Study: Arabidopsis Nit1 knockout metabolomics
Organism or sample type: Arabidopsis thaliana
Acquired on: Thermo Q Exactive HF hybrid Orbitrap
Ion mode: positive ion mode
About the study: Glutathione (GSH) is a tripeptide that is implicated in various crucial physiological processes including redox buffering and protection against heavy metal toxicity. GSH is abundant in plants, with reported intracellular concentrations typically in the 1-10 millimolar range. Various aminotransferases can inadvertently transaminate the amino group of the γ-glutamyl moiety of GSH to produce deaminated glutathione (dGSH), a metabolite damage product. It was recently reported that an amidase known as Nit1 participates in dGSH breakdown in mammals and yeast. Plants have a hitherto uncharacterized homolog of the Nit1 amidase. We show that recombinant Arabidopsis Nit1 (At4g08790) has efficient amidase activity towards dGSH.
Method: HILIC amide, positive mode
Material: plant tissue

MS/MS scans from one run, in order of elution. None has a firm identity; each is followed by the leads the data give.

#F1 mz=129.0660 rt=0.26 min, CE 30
strong (>30%): 61.0109 83.0605 [C4H7N2+ (loss of CH2O2)] 129.0659 [C5H9N2O2+ precursor]
medium (5-30%): 57.9882 88.0111
Best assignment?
Likely formula C5H8N2O2 ([M+H]+, ion C5H9N2O2+). Likely class: Carboxylic acids and derivatives. (p = 0.72) The spectrum may be mixed.

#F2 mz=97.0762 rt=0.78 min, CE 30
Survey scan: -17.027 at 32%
strong (>30%): 97.0762 [C5H9N2+ precursor]
medium (5-30%): 69.0449 [C3H5N2+ (loss of C2H4)]
weak (<5%): 54.0044 70.0651 [C4H8N+ (loss of HCN)] 82.0524
Annotation?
Likely formula C5H8N2 ([M+H]+, ion C5H9N2+). (p = 0.79).
Ranked candidates for C5H8N2 [M+H]+: 0.26 5-ethyl-1H-imidazole, CCc1cnc[nH]1 | 0.03 2-ethyl-1H-imidazole, CCc1ncc[nH]1 | 0.03 1-ethylimidazole, CCn1ccnc1 | 0.68 other

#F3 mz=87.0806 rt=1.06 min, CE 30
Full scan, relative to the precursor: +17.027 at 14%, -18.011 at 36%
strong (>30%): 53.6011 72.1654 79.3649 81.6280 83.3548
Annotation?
Ion formula C5H11O+; adduct and structure open. May be an in-source fragment. Much of the strong signal is not assigned to this ion.
